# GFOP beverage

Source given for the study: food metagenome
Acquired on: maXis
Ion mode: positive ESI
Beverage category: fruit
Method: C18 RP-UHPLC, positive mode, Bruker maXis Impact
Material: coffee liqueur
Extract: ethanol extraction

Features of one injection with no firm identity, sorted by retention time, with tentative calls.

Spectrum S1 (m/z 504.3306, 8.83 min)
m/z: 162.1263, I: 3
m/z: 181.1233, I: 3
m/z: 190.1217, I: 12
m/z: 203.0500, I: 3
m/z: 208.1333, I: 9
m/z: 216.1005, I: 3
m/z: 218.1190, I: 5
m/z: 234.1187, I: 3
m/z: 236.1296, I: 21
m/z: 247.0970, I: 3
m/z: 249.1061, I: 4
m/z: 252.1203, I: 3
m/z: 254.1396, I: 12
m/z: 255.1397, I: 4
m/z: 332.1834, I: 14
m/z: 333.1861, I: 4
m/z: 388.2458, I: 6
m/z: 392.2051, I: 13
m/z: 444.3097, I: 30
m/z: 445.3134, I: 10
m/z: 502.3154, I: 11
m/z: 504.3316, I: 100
Main product ions: 392.2051 C19H31NNaO6+, 332.1834 C17H27NNaO4+, 236.1296 C13H18NO3+. Best ion formula, uncertain: C27H47NNaO6+. (p = 0.61)

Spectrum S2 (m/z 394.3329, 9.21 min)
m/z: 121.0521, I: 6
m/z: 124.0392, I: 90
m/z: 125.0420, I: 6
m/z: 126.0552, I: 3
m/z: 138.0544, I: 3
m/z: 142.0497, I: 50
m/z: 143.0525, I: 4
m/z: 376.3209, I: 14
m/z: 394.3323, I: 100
Main product ions: 376.3209 C24H42NO2+, 142.0497 C6H8NO3+, 124.0392 C6H6NO2+. Best ion formula, uncertain: C24H44NO3+. (p = 0.53)

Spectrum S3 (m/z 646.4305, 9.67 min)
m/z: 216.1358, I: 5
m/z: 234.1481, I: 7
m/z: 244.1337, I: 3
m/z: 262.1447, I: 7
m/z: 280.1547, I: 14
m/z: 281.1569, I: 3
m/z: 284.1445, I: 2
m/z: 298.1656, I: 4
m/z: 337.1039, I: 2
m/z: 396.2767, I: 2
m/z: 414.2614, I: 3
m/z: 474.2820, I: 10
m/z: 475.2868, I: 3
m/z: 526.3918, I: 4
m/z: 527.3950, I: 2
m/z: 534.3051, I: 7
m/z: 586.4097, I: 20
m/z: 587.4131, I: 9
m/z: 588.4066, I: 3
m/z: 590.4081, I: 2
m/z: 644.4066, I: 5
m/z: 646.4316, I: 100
Fragment formulas: 474.2820 C25H41NNaO6+, 280.1547 C15H22NO4+. Best ion formula, uncertain: C35H61NNaO8+. (p = 0.69)

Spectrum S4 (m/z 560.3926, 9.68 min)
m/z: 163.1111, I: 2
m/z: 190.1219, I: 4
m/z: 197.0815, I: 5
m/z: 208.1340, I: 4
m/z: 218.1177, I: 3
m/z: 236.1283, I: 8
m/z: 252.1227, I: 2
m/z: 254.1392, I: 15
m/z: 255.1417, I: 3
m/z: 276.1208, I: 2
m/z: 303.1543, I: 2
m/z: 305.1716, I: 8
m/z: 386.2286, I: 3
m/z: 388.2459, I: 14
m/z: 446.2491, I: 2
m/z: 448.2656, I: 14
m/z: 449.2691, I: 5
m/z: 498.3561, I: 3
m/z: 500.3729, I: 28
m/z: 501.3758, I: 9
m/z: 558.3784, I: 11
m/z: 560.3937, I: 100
Main product ions: 388.2459 C21H35NNaO4+, 254.1392 C13H20NO4+. Ion C31H55NNaO6+, likely [M+Na]+ of C31H55NO6; structure open. (p = 0.83)

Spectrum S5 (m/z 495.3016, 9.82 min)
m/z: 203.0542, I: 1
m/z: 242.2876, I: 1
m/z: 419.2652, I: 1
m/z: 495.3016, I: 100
The ion is C29H45NaO3P+. Another ion of the same compound would help confirm this.

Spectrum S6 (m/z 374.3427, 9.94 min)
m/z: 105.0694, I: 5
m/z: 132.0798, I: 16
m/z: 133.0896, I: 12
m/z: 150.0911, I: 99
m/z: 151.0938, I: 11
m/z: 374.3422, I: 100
Best ion formula, uncertain: C25H44NO+. (p = 0.53)

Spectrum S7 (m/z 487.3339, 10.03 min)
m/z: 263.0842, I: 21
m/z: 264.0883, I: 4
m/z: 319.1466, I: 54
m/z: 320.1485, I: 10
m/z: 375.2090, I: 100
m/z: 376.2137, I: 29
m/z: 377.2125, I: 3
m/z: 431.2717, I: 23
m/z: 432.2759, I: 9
Assigned ions: 431.2717 C26H40O3P+, 375.2090 C22H32O3P+, 319.1466 C18H24O3P+. Ion C30H48O3P+, likely [M+H]+ of C30H47O3P; structure open. Likely class: Benzene and substituted derivatives. (p = 0.82).
Possible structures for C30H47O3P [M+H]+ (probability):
CCP(=O)(Oc1ccc(C(C)(C)C)cc1C(C)(C)C)Oc1ccc(C(C)(C)C)cc1C(C)(C)C (in silico), p=13%
bis(2,4-ditert-butylphenyl) ethyl phosphite, CCOP(Oc1ccc(C(C)(C)C)cc1C(C)(C)C)Oc1ccc(C(C)(C)C)cc1C(C)(C)C, p=6%
bis(2,4-ditert-butyl-6-methylphenyl) hydrogen phosphite, Cc1cc(C(C)(C)C)cc(C(C)(C)C)c1OP(O)Oc1c(C)cc(C(C)(C)C)cc1C(C)(C)C, p=4%
something else, p=77%

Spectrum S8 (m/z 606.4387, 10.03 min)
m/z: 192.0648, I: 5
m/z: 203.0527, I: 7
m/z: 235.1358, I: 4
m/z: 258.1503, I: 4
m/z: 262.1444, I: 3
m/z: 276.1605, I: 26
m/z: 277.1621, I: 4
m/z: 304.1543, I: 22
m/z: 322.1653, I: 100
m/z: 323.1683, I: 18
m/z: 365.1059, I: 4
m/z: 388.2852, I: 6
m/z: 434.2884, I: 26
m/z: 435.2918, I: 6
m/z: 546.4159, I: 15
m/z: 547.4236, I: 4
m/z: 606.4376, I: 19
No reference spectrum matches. Ranked ion formulas (unconfirmed): C35H60NO7+ 0.37; C32H64NO7S+ 0.15. Mass differences fit C2H4O2 to 546.4159.

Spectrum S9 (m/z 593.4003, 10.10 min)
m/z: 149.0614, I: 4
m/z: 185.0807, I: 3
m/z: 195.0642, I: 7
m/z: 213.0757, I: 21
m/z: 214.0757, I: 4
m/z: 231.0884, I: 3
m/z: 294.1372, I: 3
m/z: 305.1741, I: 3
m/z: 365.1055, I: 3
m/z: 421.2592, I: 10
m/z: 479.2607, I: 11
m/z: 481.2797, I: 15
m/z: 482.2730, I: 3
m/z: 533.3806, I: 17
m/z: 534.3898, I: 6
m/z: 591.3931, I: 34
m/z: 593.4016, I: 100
Assigned ions: 481.2797 C24H42NaO8+, 479.2607 C24H40NaO8+, 421.2592 C22H38NaO6+, 213.0757 C10H13O5+. The ion is C32H58NaO8+. Likely class: Carboxylic acids and derivatives. (p = 0.93)

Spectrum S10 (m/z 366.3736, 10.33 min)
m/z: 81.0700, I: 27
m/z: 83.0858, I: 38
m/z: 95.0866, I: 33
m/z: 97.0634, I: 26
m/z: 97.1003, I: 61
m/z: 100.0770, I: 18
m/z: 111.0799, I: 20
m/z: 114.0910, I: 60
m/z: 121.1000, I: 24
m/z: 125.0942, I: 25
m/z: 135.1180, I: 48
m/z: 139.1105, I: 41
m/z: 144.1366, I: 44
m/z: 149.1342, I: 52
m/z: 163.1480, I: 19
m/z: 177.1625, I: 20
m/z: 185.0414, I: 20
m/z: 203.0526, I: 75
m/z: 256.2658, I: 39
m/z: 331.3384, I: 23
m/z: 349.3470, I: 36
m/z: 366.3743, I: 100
Assigned ions: 114.0910 C6H12NO+, 97.1003 C7H13+. The ion is C24H48NO+. Likely class: Fatty Acyls. (p = 1.00)

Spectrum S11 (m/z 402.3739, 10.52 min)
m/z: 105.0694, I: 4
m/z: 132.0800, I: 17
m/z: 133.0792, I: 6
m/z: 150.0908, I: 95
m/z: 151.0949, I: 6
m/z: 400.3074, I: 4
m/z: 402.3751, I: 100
Peaks explained: 150.0908 C9H12NO+, 132.0800 C9H10N+. Ion C27H48NO+, likely [M+H]+ of C27H47NO; structure open. (p = 0.78).
Possible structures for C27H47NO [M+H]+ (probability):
N-octadecyl-3-phenylpropanamide, CCCCCCCCCCCCCCCCCCNC(=O)CCc1ccccc1, p=18%
CCCCCCCCCCCCCCCCCCNC(=O)c1ccc(CC)cc1 (in silico), p=11%
something else, p=71%

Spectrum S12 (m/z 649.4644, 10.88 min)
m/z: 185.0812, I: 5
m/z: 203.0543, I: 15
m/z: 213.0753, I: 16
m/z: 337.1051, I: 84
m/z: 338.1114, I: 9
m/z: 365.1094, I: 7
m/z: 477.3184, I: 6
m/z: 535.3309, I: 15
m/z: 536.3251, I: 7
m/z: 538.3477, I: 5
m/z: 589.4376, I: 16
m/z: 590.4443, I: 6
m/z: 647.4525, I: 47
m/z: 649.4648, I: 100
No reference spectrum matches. Ranked ion formulas (unconfirmed): C36H66NaO8+ 0.14. Mass differences fit C2H4O2 to 589.4376.

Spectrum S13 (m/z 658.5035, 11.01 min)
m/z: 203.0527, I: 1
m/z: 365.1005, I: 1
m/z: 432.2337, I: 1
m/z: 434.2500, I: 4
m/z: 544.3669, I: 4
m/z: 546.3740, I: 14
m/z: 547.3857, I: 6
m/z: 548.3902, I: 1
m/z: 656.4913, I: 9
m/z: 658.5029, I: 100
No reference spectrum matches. Ranked ion formulas (unconfirmed): C40H68NO6+ 0.29.

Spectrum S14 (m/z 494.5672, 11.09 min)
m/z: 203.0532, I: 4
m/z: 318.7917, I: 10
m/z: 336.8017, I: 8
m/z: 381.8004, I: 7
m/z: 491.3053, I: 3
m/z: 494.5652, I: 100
Reads as inorganic or metal-containing ion. This scan alone may not settle the call. (p = 0.76)

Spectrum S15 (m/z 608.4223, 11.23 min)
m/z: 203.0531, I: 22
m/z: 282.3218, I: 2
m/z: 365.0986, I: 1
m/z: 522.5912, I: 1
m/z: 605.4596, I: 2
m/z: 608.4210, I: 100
Best ion formula, uncertain: C36H60NNaO3P+. Another ion of the same compound would help confirm this.

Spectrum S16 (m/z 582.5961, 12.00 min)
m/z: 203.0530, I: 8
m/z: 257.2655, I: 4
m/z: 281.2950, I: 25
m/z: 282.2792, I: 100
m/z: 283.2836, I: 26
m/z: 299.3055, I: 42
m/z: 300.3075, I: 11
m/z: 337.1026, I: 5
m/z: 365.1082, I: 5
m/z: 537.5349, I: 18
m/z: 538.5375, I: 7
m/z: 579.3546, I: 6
Fragment formulas: 299.3055 C18H39N2O+, 282.2792 C18H36NO+, 281.2950 C18H37N2+. [M+NH4]+ of C36H72N2O2; probably N-[2-(hexadecanoylamino)ethyl]octadecanamide, CCCCCCCCCCCCCCCCCC(=O)NCCNC(=O)CCCCCCCCCCCCCCC or a near isomer. (p = 0.71).
Possible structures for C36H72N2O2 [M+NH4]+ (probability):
N-[2-(hexadecanoylamino)ethyl]octadecanamide, CCCCCCCCCCCCCCCCCC(=O)NCCNC(=O)CCCCCCCCCCCCCCC, p=71%
something else, p=29%

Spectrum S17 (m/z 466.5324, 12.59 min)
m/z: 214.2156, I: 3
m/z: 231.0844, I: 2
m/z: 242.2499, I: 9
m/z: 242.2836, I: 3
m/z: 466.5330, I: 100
The ion is C32H68N+. This scan alone may not settle the call.

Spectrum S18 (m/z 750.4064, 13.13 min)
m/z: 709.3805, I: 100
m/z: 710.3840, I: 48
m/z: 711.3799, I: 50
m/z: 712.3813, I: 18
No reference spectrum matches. Ranked ion formulas (unconfirmed): C39H60NO13+ 0.12.
